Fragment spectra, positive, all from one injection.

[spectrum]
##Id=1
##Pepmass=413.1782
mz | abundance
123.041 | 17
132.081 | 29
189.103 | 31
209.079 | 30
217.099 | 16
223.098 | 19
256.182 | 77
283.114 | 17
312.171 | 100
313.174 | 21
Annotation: Tentative composition C20H29O9+. A better scan would help confirm this. Much of the strong signal is not assigned to this ion. tR 3.8 min.

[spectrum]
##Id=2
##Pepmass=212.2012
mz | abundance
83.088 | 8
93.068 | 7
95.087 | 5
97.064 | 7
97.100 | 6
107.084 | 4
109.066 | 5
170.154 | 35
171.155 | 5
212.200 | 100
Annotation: [M+H]+ of C13H25NO; best candidate, uncertain: N-Ethyl-4-menthane-3-carboxamide, CCNC(=O)C1CC(C)CCC1C(C)C. A better scan would help confirm this. tR 4.4 min.
Annotated peaks: 97.064 C6H9O+ loss of C7H17N; 97.100 C7H13+ loss of C6H13NO; 170.154 C10H20NO+ loss of C3H6; 212.200 C13H26NO+ precursor
Possible structures for C13H25NO [M+H]+ (probability): N-Ethyl-4-menthane-3-carboxamide, CCNC(=O)C1CC(C)CCC1C(C)C: 0.54; none of these: 0.46

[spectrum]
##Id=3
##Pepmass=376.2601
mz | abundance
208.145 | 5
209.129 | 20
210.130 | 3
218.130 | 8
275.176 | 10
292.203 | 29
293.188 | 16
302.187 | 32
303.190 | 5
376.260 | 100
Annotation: Likely CC(C)(C)C(=O)Nc1cc(NC(=O)C(C)(C)C)cc(NC(=O)C(C)(C)C)c1 (C21H33N3O3, [M+H]+). Class: Benzene and substituted derivatives. tR 4.4 min.
Annotated peaks: 208.145 C11H18N3O+ loss of C10H16O2; 209.129 C11H17N2O2+ loss of C10H17NO; 275.176 C16H23N2O2+ loss of C5H11NO; 376.260 C21H34N3O3+ precursor
Possible structures for C21H33N3O3 [M+H]+ (probability): CC(C)(C)C(=O)Nc1cc(NC(=O)C(C)(C)C)cc(NC(=O)C(C)(C)C)c1: 0.71; none of these: 0.29

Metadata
Acquired on: impact HD
This injection: run type: blank
Study: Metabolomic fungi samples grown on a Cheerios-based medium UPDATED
